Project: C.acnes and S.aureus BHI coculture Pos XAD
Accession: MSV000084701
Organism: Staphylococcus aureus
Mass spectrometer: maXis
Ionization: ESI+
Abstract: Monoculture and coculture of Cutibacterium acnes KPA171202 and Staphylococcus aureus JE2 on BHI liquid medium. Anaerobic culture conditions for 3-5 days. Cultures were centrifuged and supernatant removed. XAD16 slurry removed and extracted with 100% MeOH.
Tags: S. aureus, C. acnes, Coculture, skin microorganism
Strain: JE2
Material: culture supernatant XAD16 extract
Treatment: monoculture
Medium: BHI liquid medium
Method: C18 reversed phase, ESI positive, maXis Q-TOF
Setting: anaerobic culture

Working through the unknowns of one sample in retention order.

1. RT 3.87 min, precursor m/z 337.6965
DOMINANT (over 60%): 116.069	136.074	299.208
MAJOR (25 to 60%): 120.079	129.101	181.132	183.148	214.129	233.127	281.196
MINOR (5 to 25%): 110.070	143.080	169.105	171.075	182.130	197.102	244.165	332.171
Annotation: By mass alone: 116.069 C5H10NO2+. No confident formula. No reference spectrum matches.

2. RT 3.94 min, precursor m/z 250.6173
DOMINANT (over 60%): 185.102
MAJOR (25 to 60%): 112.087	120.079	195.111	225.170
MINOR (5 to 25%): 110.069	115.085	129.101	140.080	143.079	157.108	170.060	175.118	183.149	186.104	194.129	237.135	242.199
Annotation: No confident formula. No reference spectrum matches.

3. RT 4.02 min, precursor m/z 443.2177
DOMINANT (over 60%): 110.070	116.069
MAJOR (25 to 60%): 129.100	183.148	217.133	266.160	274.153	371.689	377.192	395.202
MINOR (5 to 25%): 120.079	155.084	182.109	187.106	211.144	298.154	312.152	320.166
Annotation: By mass alone: 155.084 C12H11+, 116.069 C5H10NO2+. No confident formula. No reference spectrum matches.

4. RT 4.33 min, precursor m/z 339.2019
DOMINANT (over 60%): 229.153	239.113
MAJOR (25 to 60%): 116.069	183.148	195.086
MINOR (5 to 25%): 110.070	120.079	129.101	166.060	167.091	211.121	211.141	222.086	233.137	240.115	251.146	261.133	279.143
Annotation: By mass alone: 116.069 C5H10NO2+. Ranked ion formulas (unconfirmed): C16H27N4O4+, score 0.17. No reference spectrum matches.

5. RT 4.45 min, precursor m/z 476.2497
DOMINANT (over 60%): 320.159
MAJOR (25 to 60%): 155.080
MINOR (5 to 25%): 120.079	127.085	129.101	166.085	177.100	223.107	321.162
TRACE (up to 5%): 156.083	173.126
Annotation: Likely formula C23H33N5O6 ([M+H]+, ion C23H34N5O6+).
Assigned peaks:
- m/z 120.079 C8H10N+
- m/z 127.085 C6H11N2O+
- m/z 129.101 C6H13N2O+
- m/z 155.080 C7H11N2O2+
- m/z 166.085 C9H12NO2+
- m/z 173.126 C8H17N2O2+
- m/z 177.100 C10H13N2O+
- m/z 223.107 C11H15N2O3+
Possible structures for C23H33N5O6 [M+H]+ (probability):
- CC(C)C(NC(=O)CN)C(=O)N1CCCC1C(=O)NCC(=O)NC(Cc1ccccc1)C(=O)O (in silico): 0.11
- not listed: 0.89

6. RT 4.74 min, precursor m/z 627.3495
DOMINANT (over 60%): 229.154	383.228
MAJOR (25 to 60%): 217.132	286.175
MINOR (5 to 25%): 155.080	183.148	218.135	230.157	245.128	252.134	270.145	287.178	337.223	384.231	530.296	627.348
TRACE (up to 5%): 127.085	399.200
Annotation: Likely Isoleucine, L-prolyl-phenylalanyl-prolylglycyl-prolyl-, CCC(C)C(NC(=O)C1CCCN1C(=O)CNC(=O)C1CCCN1C(=O)C(Cc1ccccc1)NC(=O)C1CCCN1)C(=O)O or a close isomer (C32H46N6O7, [M+H]+).
Assigned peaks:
- m/z 127.085 C6H11N2O+
- m/z 155.080 C7H11N2O2+
- m/z 183.148 C10H19N2O+
- m/z 217.132 C13H17N2O+
- m/z 229.154 C11H21N2O3+
- m/z 245.128 C14H17N2O2+
- m/z 286.175 C13H24N3O4+
- m/z 399.200 C21H27N4O4+
- m/z 627.348 C32H47N6O7+ (precursor)
Possible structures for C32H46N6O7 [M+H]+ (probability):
- Isoleucine, L-prolyl-phenylalanyl-prolylglycyl-prolyl-, CCC(C)C(NC(=O)C1CCCN1C(=O)CNC(=O)C1CCCN1C(=O)C(Cc1ccccc1)NC(=O)C1CCCN1)C(=O)O: 0.71
- CC(C)CC(NC(=O)C1CCCN1C(=O)CNC(=O)C1CCCN1C(=O)C(Cc1ccccc1)NC(=O)C1CCCN1)C(=O)O (in silico): 0.03
- not listed: 0.26

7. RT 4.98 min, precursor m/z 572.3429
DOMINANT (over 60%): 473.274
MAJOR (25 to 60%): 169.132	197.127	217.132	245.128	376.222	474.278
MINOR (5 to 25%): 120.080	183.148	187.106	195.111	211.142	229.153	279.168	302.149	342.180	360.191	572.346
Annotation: [M+H]+ of C30H45N5O6; a weak lead is CC(C)CC(NC(=O)C(Cc1ccccc1)NC(=O)C1CCCN1C(=O)C1CCCN1C(=O)C(N)C(C)C)C(=O)O or something close to it. This scan alone may not settle the call.
Assigned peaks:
- m/z 120.080 C8H10N+
- m/z 169.132 C9H17N2O+
- m/z 183.148 C10H19N2O+
- m/z 187.106 C8H15N2O3+
- m/z 195.111 C10H15N2O2+
- m/z 197.127 C10H17N2O2+
- m/z 211.142 C11H19N2O2+
- m/z 217.132 C13H17N2O+
- m/z 229.153 C11H21N2O3+
- m/z 245.128 C14H17N2O2+
- m/z 279.168 C15H23N2O3+
- m/z 342.180 C19H24N3O3+
- m/z 360.191 C19H26N3O4+
- m/z 473.274 C25H37N4O5+ (C5H9NO lost)
- m/z 572.346 C30H46N5O6+ (precursor)
Possible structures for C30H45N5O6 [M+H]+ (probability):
- CC(C)CC(NC(=O)C(Cc1ccccc1)NC(=O)C1CCCN1C(=O)C1CCCN1C(=O)C(N)C(C)C)C(=O)O: 0.27
- CCC(C)C(NC(=O)C(Cc1ccccc1)NC(=O)C1CCCN1C(=O)C1CCCN1C(=O)C(N)C(C)C)C(=O)O (in silico): 0.03
- not listed: 0.70

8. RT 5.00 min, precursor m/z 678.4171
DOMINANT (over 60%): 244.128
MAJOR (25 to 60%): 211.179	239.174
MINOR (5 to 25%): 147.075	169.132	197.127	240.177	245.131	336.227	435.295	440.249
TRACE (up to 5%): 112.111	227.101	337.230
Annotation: Ion formula probably C33H56N7O8+.
Assigned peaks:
- m/z 112.111 C7H14N+
- m/z 147.075 C5H11N2O3+
- m/z 169.132 C9H17N2O+
- m/z 197.127 C10H17N2O2+
- m/z 211.179 C12H23N2O+
- m/z 239.174 C13H23N2O2+

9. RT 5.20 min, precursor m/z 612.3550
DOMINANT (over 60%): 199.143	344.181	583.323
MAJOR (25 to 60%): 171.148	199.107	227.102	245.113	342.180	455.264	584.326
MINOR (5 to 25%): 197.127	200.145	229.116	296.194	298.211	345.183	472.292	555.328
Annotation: No confident formula. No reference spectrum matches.

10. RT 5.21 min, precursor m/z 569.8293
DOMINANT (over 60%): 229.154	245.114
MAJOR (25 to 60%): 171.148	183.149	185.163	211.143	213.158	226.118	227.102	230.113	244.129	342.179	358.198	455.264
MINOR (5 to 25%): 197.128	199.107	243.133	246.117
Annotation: No confident formula. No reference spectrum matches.

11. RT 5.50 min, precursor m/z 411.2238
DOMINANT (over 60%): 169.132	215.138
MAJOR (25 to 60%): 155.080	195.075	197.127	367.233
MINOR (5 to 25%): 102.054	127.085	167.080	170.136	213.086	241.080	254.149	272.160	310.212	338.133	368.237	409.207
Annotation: Precursor loses CO2 to 367.233. By mass alone: 102.054 C4H8NO2+. No confident formula. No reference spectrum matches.

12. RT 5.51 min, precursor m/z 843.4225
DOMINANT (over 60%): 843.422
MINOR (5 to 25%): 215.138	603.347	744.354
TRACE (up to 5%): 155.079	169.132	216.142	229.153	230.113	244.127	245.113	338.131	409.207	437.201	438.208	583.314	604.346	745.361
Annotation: Likely formula C38H60N8O12 ([M+Na]+, ion C38H60N8NaO12+). Another ion of the same compound would help confirm this.
Assigned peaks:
- m/z 155.079 C7H11N2O2+
- m/z 169.132 C9H17N2O+
- m/z 843.422 C38H60N8NaO12+ (precursor)

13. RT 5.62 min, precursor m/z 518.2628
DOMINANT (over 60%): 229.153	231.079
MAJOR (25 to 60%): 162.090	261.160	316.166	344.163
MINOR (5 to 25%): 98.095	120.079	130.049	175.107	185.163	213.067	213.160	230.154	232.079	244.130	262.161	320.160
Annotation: By mass alone: 130.049 C5H8NO3+, 98.095 C6H12N+. No confident formula. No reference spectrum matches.

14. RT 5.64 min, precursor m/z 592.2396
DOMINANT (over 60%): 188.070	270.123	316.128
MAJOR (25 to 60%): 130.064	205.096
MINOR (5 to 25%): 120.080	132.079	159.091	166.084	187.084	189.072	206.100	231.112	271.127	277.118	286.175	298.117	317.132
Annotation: Ion formula probably C30H34N5O8+.
Assigned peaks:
- m/z 120.080 C8H10N+
- m/z 130.064 C9H8N+
- m/z 132.079 C9H10N+
- m/z 159.091 C10H11N2+
- m/z 166.084 C9H12NO2+
- m/z 187.084 C11H11N2O+
- m/z 188.070 C11H10NO2+
- m/z 205.096 C11H13N2O2+
- m/z 231.112 C13H15N2O2+
- m/z 298.117 C16H16N3O3+
Possible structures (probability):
- O=C(O)CCC(NC(=O)C(Cc1c[nH]c2ccccc12)NC(=O)C1CCC(=O)N1)C(=O)NC(Cc1ccccc1)C(=O)O as [M+H]+ (in silico): 0.06
- NC(CCC(=O)O)C(=O)NC(Cc1c[nH]c2ccccc12)C(=O)NC(CCC(=O)O)C(=O)NC(Cc1ccccc1)C(=O)O as [M+H-H2O]+ (in silico): 0.04
- not listed: 0.90

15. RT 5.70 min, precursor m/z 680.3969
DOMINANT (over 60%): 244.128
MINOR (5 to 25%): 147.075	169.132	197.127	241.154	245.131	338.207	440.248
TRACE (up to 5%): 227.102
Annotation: Likely formula C32H53N7O9 ([M+H]+, ion C32H54N7O9+).
Assigned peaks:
- m/z 147.075 C5H11N2O3+
- m/z 169.132 C9H17N2O+
- m/z 197.127 C10H17N2O2+
- m/z 241.154 C12H21N2O3+

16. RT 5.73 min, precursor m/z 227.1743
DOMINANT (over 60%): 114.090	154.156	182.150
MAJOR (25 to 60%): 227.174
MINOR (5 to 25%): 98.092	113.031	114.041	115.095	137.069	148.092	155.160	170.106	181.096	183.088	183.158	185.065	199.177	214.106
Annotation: Ion formula probably C12H23N2O2+. The call may need more than this one scan.
Assigned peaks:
- m/z 114.090 C6H12NO+
- m/z 154.156 C10H20N+ (C2H3NO2 lost)
- m/z 227.174 C12H23N2O2+ (precursor)

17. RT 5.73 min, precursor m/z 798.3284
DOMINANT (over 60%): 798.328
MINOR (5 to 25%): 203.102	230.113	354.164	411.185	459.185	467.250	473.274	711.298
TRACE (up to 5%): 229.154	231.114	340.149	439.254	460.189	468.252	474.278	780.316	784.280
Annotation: Ion formula probably C35H49N7NaO13+.
Assigned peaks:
- m/z 780.316 C35H47N7NaO12+ (H2O lost)
- m/z 798.328 C35H49N7NaO13+ (precursor)

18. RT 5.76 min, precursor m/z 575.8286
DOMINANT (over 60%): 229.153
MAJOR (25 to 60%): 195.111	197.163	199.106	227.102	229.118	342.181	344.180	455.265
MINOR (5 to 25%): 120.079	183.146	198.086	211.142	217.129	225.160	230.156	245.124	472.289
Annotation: No confident formula. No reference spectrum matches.

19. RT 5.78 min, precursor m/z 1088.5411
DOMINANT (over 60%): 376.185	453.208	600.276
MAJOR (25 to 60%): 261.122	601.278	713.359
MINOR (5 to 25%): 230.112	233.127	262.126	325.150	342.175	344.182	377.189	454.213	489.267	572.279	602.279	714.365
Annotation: Ion formula probably C53H74N11O14+.
Assigned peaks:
- m/z 233.127 C13H17N2O2+
- m/z 261.122 C14H17N2O3+

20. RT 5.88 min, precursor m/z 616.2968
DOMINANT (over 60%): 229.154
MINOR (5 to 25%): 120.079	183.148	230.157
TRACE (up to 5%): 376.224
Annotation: Likely formula C30H41N5O9 ([M+H]+, ion C30H42N5O9+).
Assigned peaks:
- m/z 120.079 C8H10N+
- m/z 183.148 C10H19N2O+
- m/z 229.154 C11H21N2O3+
- m/z 376.224 C25H30NO2+
Possible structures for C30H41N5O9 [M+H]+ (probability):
- CCC(C)C(NC(=O)C1CCCN1C(=O)C(Cc1ccccc1)NC(=O)C(CCC(=O)O)NC(=O)C1CCC(=O)N1)C(=O)O (in silico): 0.07
- CC(C)CC(NC(=O)C1CCCN1C(=O)C(Cc1ccccc1)NC(=O)C(CCC(=O)O)NC(=O)C1CCC(=O)N1)C(=O)O (in silico): 0.04
- not listed: 0.89

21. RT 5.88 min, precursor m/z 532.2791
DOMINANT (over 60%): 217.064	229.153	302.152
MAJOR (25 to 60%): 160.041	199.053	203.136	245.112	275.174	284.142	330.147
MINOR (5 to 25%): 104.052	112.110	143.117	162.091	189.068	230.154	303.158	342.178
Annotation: By mass alone: 112.110 C7H14N+. No confident formula. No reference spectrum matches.

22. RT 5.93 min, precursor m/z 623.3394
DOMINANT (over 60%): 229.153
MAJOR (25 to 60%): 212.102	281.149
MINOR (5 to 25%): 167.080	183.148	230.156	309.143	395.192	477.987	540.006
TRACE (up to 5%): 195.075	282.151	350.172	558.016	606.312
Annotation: Ion formula probably C29H47N6O9+.
Assigned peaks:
- m/z 167.080 C8H11N2O2+
- m/z 183.148 C10H19N2O+
- m/z 195.075 C9H11N2O3+
- m/z 212.102 C9H14N3O3+
- m/z 229.153 C11H21N2O3+
- m/z 395.192 C18H27N4O6+
- m/z 606.312 C29H44N5O9+ (NH3 lost)

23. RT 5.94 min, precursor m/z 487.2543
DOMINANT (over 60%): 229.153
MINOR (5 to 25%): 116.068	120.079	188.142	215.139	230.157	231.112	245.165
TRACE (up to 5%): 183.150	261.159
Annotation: Likely formula C25H34N4O6 ([M+H]+, ion C25H35N4O6+).
Assigned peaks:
- m/z 120.079 C8H10N+
- m/z 188.142 C13H18N+
- m/z 215.139 C10H19N2O3+
- m/z 229.153 C11H21N2O3+
- m/z 231.112 C13H15N2O2+
- m/z 245.165 C15H21N2O+
- m/z 261.159 C15H21N2O2+

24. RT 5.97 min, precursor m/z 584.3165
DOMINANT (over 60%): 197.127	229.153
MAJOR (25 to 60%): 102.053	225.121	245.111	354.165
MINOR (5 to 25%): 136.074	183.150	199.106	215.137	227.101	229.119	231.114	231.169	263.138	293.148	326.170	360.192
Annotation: By mass alone: 102.053 C4H8NO2+. Ranked ion formulas (unconfirmed): C31H47NNaO8+, score 0.09. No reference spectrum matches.

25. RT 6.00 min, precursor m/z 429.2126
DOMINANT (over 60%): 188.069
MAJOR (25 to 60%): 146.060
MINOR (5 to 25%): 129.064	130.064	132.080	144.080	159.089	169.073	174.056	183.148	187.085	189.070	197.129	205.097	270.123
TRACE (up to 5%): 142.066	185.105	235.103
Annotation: Likely formula C22H28N4O5 ([M+H]+, ion C22H29N4O5+).
Assigned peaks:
- m/z 129.064 C5H9N2O2+
- m/z 130.064 C9H8N+
- m/z 132.080 C9H10N+
- m/z 144.080 C10H10N+
- m/z 146.060 C9H8NO+
- m/z 159.089 C10H11N2+
- m/z 169.073 C11H9N2+
- m/z 183.148 C10H19N2O+
- m/z 185.105 C12H13N2+
- m/z 187.085 C11H11N2O+
- m/z 188.069 C11H10NO2+
- m/z 205.097 C11H13N2O2+
- m/z 235.103 C7H15N4O5+
